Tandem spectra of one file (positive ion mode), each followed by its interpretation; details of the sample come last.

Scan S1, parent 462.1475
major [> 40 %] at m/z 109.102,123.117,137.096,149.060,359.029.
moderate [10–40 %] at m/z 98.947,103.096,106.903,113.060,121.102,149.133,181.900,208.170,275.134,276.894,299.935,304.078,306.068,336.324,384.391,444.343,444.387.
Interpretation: [M+Na]+ of C22H30ClNO4S; best candidate, uncertain: Cc1cc(Cl)ccc1S(=O)(=O)NCC1C2CCC(CC2)C1C=CCCCC(=O)O. Eluted at 2343 s.
Candidates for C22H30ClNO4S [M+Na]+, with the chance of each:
66% Cc1cc(Cl)ccc1S(=O)(=O)NCC1C2CCC(CC2)C1C=CCCCC(=O)O
34% something else
Peaks:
306.068 = C14H18ClNNaOS+ loss of C8H12O3
304.078 = C13H19ClNO3S+ loss of C9H11NaO
208.170 = C13H22NO+
149.133 = C11H17+
149.060 = C9H9O2+
137.096 = C9H13O+
123.117 = C9H15+
121.102 = C9H13+
113.060 = C6H9O2+
109.102 = C8H13+
98.947 = ClO4+

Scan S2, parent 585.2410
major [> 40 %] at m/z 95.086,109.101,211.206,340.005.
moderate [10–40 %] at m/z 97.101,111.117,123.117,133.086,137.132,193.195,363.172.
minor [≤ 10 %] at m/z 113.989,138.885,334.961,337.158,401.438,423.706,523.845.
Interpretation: Formula candidates: C28H38N2NaO10+ (score 0.09, explains 83%). Low-mass fragments fit 123.117 C9H15+, 111.117 C8H15+, 109.101 C8H13+, 97.101 C7H13+, 95.086 C7H11+. Eluted at 2341 s.

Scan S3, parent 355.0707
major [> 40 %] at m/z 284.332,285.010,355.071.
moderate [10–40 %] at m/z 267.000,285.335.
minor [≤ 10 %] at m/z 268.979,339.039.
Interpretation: Likely siloxane background ion. Eluted at 2382 s.

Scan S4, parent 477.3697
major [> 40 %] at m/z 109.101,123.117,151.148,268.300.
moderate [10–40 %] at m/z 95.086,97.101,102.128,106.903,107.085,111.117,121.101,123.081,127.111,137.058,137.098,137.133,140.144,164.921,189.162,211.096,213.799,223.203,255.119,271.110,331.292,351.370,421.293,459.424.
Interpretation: Formula candidates: C28H49N2O4+ (score 0.19, explains 74%). Low-mass fragments fit 140.144 C9H18N+, 137.133 C10H17+, 137.098 C9H13O+, 123.117 C9H15+, 121.101 C9H13+, 111.117 C8H15+, 109.101 C8H13+, 102.128 C6H16N+, 97.101 C7H13+, 95.086 C7H11+. Eluted at 2324 s.

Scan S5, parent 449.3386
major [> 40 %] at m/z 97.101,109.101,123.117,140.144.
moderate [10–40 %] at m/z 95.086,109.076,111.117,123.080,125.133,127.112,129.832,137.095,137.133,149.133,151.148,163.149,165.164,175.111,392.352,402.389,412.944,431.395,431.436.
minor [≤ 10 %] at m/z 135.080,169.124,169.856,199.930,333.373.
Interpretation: Formula candidates: C26H45N2O4+ (score 0.44, explains 85%). Low-mass fragments fit 169.124 C10H17O2+, 165.164 C12H21+, 163.149 C12H19+, 151.148 C11H19+, 149.133 C11H17+, 140.144 C9H18N+, 137.133 C10H17+, 125.133 C9H17+, 123.117 C9H15+, 111.117 C8H15+, 109.101 C8H13+, 97.101 C7H13+, 95.086 C7H11+. Eluted at 2314 s.

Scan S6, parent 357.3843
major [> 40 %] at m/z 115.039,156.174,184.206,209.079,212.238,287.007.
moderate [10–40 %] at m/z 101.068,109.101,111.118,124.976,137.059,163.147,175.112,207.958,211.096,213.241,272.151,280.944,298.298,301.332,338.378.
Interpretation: Low-mass fragments fit 156.174 C10H22N+, 115.039 C5H7O3+, 111.118 C8H15+, 109.101 C8H13+. Eluted at 2336 s.

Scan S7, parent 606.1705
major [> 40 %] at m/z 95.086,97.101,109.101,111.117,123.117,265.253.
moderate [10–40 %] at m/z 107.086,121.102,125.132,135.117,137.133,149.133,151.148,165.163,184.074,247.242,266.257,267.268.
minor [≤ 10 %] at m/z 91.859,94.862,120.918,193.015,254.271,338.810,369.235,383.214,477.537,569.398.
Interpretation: Low-mass fragments fit 149.133 C11H17+, 137.133 C10H17+, 125.132 C9H17+, 123.117 C9H15+, 121.102 C9H13+, 111.117 C8H15+, 109.101 C8H13+, 107.086 C8H11+, 97.101 C7H13+, 95.086 C7H11+. Eluted at 2366 s.

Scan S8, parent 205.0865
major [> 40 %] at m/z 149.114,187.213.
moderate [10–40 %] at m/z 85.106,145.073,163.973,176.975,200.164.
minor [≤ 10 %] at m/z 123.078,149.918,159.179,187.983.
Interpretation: Ion formula C12H13O3+; adduct and structure open. A better scan would help confirm this. Some main peaks are unassigned, so the spectrum may be mixed. Eluted at 2316 s.

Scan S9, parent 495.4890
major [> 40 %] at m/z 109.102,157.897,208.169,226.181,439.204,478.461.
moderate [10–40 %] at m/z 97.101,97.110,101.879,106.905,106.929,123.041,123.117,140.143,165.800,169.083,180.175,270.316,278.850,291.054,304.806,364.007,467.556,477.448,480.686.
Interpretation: Best ion formula, uncertain: C31H63N2O2+. Eluted at 2292 s.
Peaks:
478.461 = C31H60NO2+ loss of NH3
270.316 = C18H40N+
226.181 = C13H24NO2+
208.169 = C13H22NO+
180.175 = C12H22N+
140.143 = C9H18N+
123.117 = C9H15+
109.102 = C8H13+
97.101 = C7H13+

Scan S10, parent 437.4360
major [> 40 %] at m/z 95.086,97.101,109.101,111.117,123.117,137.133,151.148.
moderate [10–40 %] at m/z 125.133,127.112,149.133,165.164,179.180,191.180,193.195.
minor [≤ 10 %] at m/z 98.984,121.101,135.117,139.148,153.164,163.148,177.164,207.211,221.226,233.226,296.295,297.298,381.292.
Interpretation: Ion C29H57O2+, likely [M+H]+ of C29H56O2; structure open. Eluted at 2323 s.
Peaks:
233.226 = C17H29+
207.211 = C15H27+
193.195 = C14H25+
191.180 = C14H23+
179.180 = C13H23+
177.164 = C13H21+
165.164 = C12H21+
163.148 = C12H19+
151.148 = C11H19+
149.133 = C11H17+
139.148 = C10H19+
137.133 = C10H17+
135.117 = C10H15+
127.112 = C8H15O+
125.133 = C9H17+
123.117 = C9H15+
121.101 = C9H13+
111.117 = C8H15+
109.101 = C8H13+
97.101 = C7H13+
95.086 = C7H11+

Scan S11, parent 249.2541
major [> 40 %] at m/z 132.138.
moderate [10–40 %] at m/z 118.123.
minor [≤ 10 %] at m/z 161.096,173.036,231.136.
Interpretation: Low-mass fragments fit 132.138 C7H18NO+, 118.123 C6H16NO+. Eluted at 2298 s.

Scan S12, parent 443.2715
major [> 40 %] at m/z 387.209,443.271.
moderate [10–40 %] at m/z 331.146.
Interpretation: Best ion formula, uncertain: C27H40O3P+. Eluted at 2368 s.
Peaks:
443.271 = C27H40O3P+ precursor
387.209 = C23H32O3P+ loss of C4H8
331.146 = C19H24O3P+ loss of C8H16

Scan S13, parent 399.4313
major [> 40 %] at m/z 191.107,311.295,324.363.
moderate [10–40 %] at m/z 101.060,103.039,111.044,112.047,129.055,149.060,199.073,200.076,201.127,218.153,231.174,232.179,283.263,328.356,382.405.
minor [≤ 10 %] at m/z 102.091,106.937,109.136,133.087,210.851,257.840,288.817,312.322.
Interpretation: Mass differences fit NH3 to 382.405. Low-mass fragments fit 103.039 C4H7O3+. Eluted at 2339 s.

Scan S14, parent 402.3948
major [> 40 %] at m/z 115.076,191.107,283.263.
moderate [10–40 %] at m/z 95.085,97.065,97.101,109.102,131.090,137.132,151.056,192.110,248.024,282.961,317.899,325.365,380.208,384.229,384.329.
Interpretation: Formula candidates: C24H52NO3+ (score 0.19, explains 46%). Low-mass fragments fit 109.102 C8H13+, 97.101 C7H13+. Eluted at 2281 s.

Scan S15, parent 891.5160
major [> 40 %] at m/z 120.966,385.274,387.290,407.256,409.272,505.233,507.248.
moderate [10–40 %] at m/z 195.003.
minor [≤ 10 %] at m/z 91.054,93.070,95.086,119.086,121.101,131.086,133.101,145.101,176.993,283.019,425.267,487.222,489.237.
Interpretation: Ion C50H77NaO10P+, likely [M+Na]+ of C50H77O10P; structure open. Eluted at 2284 s.
Peaks:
283.019 = C6H13NaO9P+
195.003 = C3H9NaO6P+
176.993 = C3H7NaO5P+
133.101 = C10H13+
121.101 = C9H13+
119.086 = C9H11+
95.086 = C7H11+
93.070 = C7H9+
91.054 = C7H7+

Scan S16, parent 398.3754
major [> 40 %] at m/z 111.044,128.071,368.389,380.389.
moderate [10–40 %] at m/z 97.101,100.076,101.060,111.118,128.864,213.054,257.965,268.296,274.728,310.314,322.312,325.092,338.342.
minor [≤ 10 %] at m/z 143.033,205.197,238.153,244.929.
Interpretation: Low-mass fragments fit 111.118 C8H15+, 97.101 C7H13+. Eluted at 2280 s.

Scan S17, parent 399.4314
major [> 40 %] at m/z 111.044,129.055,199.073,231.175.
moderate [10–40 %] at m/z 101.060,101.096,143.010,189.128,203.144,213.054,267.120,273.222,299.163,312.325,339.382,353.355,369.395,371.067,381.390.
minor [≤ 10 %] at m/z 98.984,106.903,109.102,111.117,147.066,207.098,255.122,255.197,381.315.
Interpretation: Low-mass fragments fit 111.117 C8H15+, 109.102 C8H13+. Eluted at 2345 s.

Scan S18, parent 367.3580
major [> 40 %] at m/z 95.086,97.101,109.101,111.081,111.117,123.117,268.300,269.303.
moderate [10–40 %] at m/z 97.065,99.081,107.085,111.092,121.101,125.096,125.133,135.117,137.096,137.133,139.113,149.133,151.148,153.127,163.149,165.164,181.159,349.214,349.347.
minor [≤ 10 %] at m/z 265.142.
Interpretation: Ion C24H47O2+, likely [M+H]+ of C24H46O2; structure open. Eluted at 2327 s.
Peaks:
349.347 = C24H45O+ loss of H2O
181.159 = C12H21O+ loss of C12H26O
165.164 = C12H21+
163.149 = C12H19+
153.127 = C10H17O+
151.148 = C11H19+
149.133 = C11H17+
139.113 = C9H15O+
137.133 = C10H17+
137.096 = C9H13O+
135.117 = C10H15+
125.133 = C9H17+
125.096 = C8H13O+
123.117 = C9H15+
121.101 = C9H13+
111.117 = C8H15+
111.081 = C7H11O+
109.101 = C8H13+
107.085 = C8H11+
99.081 = C6H11O+
97.101 = C7H13+
97.065 = C6H9O+
95.086 = C7H11+

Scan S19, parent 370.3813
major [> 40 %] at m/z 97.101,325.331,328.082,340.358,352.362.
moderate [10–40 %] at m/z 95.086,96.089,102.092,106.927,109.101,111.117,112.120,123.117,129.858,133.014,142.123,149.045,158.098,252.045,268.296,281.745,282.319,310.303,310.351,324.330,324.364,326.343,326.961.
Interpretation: Best ion formula, uncertain: C22H48N3O+. A better scan would help confirm this. Eluted at 2316 s.

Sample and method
Species: Homo sapiens
Mass spectrometer: LTQ Orbitrap Velos
Study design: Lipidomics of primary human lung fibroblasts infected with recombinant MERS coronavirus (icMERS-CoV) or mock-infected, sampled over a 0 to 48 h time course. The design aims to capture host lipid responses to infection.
This injection: treatment: mock infection (control); material: primary lung fibroblasts; time: 24 h; method: lipidomics LC-MS/MS, HSST3 column, positive mode
Study: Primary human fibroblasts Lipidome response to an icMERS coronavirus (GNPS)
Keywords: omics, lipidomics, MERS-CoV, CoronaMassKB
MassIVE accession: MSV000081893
